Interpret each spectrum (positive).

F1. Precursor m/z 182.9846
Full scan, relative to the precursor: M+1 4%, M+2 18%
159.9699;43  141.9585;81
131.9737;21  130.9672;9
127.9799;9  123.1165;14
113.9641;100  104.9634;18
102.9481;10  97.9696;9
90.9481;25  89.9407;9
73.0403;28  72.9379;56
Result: Reads as inorganic or metal-containing ion. Estimated probability 0.80. Observed at 718 s. Energy setting: 30.

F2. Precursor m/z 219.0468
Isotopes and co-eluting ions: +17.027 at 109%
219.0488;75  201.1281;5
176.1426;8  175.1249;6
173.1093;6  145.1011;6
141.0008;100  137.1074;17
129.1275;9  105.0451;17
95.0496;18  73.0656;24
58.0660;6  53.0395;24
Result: [M+H]+ of C12H10O2S, probably Diphenylsulfone, O=S(=O)(c1ccccc1)c1ccccc1. Likely class: Benzene and substituted derivatives. This scan alone may not settle the call. Estimated probability 0.84. Observed at 718 s. Energy setting: 30.
Peak assignments: 53.0395 = C4H5+ loss of C8H6O2S; 95.0496 = C6H7O+ loss of C6H4OS; 141.0008 = C6H5O2S+ (piece *S(=O)(=O)c1ccccc1); 219.0488 = C12H11O2S+ precursor
Candidates for C12H10O2S [M+H]+, with the chance of each: Diphenylsulfone, O=S(=O)(c1ccccc1)c1ccccc1 (84%); none of these (16%)

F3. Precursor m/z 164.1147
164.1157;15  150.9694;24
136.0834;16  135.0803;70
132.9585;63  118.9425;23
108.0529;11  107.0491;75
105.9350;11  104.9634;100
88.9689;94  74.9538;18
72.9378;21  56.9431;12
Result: Ion formula C11H15O+; adduct and structure open. What was isolated is the M+1 isotope of that ion. The spectrum may be mixed. Observed at 718 s. Energy setting: 30.

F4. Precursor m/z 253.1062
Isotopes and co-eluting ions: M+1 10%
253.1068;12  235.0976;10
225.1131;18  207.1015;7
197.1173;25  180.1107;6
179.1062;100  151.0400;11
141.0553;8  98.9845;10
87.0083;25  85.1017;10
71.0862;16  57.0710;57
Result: Tentative composition C13H17O5+. The call may need more than this one scan. Estimated probability 0.77. Observed at 719 s. Energy setting: 30.
Peak assignments: 57.0710 = C4H9+ loss of C9H8O5; 71.0862 = C5H11+ loss of C8H6O5; 85.1017 = C6H13+ loss of C7H4O5; 87.0083 = C3H3O3+ loss of C10H14O2; 141.0553 = C7H9O3+ loss of C6H8O2; 151.0400 = C8H7O3+ loss of C5H10O2; 197.1173 = C11H17O3+ loss of C2O2; 207.1015 = C12H15O3+ loss of CH2O2; 225.1131 = C12H17O4+ loss of CO; 235.0976 = C13H15O4+ loss of H2O; 253.1068 = C13H17O5+ precursor
Candidates for C13H16O5 [M+H]+, with the chance of each: COc1cc(C=CC=O)ccc1OC(CO)CO (23%); none of these (77%)

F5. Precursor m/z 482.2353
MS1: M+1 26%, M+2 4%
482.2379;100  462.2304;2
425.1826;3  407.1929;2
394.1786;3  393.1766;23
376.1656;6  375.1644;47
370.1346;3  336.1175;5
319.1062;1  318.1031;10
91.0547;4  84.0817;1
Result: Tentative composition C26H30F2N5O2+. Estimated probability 0.61. Observed at 719 s. Energy setting: 30.
Peak assignments: 393.1766 = C22H21F2N5+•; 482.2379 = C26H30F2N5O2+ precursor
Candidates for C26H29F2N5O2 [M+H]+, with the chance of each: CC1CN(c2c(F)c(N)c3c(=O)c(C(=O)NCc4ccccc4)cn(C4CC4)c3c2F)CC(C)N1 (in silico) (16%); none of these (84%)

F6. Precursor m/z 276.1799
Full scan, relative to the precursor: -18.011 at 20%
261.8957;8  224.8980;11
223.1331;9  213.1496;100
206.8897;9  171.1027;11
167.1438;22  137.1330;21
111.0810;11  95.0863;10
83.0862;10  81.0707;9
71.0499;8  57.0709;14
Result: Tentative composition C13H26NO5+. Estimated probability 0.79. Observed at 719 s. Energy setting: 30.
Peak assignments: 57.0709 = C4H9+; 71.0499 = C4H7O+; 81.0707 = C6H9+ loss of C7H17NO5; 83.0862 = C6H11+ loss of C7H15NO5; 95.0863 = C7H11+ loss of C6H15NO5; 111.0810 = C7H11O+ loss of C6H15NO4; 137.1330 = C10H17+ loss of C3H9NO5; 167.1438 = C11H19O+ loss of C2H7NO4; 171.1027 = C9H15O3+ loss of C4H11NO2; 213.1496 = C12H21O3+ loss of CH5NO2; 223.1331 = C13H19O3+ loss of 2 H2O + NH3

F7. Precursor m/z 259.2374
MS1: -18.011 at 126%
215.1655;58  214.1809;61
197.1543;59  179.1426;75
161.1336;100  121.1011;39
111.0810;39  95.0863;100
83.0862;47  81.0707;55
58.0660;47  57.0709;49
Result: Tentative composition C14H31N2O2+. This scan alone may not settle the call. Estimated probability 0.69. Observed at 720 s. Energy setting: 30.
Peak assignments: 57.0709 = C4H9+; 58.0660 = C3H8N+; 81.0707 = C6H9+ loss of C8H22N2O2; 83.0862 = C6H11+ loss of C8H20N2O2; 95.0863 = C7H11+ loss of C7H20N2O2; 111.0810 = C7H11O+ loss of C7H20N2O; 121.1011 = C9H13+ loss of C5H18N2O2; 214.1809 = C12H24NO2+ loss of C2H7N

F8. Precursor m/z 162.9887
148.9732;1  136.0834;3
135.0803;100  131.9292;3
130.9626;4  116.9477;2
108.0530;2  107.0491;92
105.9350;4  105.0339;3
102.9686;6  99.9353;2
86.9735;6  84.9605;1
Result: Reads as inorganic or metal-containing ion. This scan alone may not settle the call. Estimated probability 0.78. The spectrum may be mixed. Observed at 720 s. Energy setting: 30.

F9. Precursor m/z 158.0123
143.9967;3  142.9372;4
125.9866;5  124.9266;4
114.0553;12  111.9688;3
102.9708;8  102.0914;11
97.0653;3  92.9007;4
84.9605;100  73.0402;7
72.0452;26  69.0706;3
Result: Not annotated. Observed at 722 s. Energy setting: 30.

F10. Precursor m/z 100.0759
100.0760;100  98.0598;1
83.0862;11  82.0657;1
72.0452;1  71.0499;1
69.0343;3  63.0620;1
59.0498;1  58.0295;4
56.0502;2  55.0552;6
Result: Tentative composition C5H10NO+. Estimated probability 0.85. Observed at 722 s. Energy setting: 30.
Peak assignments: 55.0552 = C4H7+ loss of CH3NO; 56.0502 = C3H6N+ loss of C2H4O; 58.0295 = C2H4NO+ loss of C3H6; 59.0498 = C3H7O+ loss of C2H3N; 69.0343 = C4H5O+ loss of CH5N; 71.0499 = C4H7O+ loss of CH3N; 72.0452 = C3H6NO+ loss of C2H4; 82.0657 = C5H8N+ loss of H2O; 100.0760 = C5H10NO+ precursor

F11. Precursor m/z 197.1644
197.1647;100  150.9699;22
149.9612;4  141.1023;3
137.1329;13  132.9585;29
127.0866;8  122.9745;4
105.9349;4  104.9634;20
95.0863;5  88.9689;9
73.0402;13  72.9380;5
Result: Tentative composition C11H21N2O+. The call may need more than this one scan. The spectrum may be mixed. Observed at 722 s. Energy setting: 30.

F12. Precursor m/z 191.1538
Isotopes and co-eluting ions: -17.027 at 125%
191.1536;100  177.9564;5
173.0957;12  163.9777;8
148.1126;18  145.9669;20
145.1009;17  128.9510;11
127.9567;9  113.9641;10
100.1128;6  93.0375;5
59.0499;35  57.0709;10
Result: By mass alone: 148.1126 C10H14N+, 100.1128 C6H14N+. Observed at 723 s. Energy setting: 30.

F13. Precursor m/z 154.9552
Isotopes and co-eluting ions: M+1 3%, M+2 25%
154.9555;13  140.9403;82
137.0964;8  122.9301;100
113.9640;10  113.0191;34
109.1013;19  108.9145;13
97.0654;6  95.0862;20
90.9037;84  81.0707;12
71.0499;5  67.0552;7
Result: Precursor loses CH4O to 122.9301, C2H6O to 108.9145. Observed at 723 s. Energy setting: 30.

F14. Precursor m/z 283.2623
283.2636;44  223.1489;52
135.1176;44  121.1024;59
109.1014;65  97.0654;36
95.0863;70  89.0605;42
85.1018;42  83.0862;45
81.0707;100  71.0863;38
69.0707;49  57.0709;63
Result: C18H35O2+; most likely C18H34O2 as [M+H]+. No structure assigned. Likely class: Fatty Acyls. Estimated probability 0.84. Observed at 726 s. Energy setting: 30.
Peak assignments: 57.0709 = C4H9+; 69.0707 = C5H9+; 71.0863 = C5H11+; 81.0707 = C6H9+; 83.0862 = C6H11+; 85.1018 = C6H13+ loss of C12H22O2; 95.0863 = C7H11+ loss of C11H24O2; 97.0654 = C6H9O+ loss of C12H26O; 109.1014 = C8H13+ loss of C10H22O2; 121.1024 = C9H13+ loss of C9H22O2; 135.1176 = C10H15+ loss of C8H20O2; 283.2636 = C18H35O2+ precursor

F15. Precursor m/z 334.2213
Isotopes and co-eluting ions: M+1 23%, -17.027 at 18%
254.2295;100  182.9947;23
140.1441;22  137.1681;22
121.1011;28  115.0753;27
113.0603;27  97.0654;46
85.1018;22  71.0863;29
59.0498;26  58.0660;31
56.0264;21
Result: Tentative composition C16H32NO6+. This scan alone may not settle the call. Estimated probability 0.77. Observed at 726 s. Energy setting: 30.
Peak assignments: 58.0660 = C3H8N+; 59.0498 = C3H7O+; 71.0863 = C5H11+; 85.1018 = C6H13+; 97.0654 = C6H9O+; 113.0603 = C6H9O2+; 115.0753 = C6H11O2+; 121.1011 = C9H13+; 140.1441 = C9H18N+ loss of C7H14O6

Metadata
Organism: Homo sapiens
MS platform: Agilent 6545 QTOF
Material: breast cancer cells
Extract: 80% methanol
Genotype: control (empty vector)
Strain: MDA-MB-231
Sample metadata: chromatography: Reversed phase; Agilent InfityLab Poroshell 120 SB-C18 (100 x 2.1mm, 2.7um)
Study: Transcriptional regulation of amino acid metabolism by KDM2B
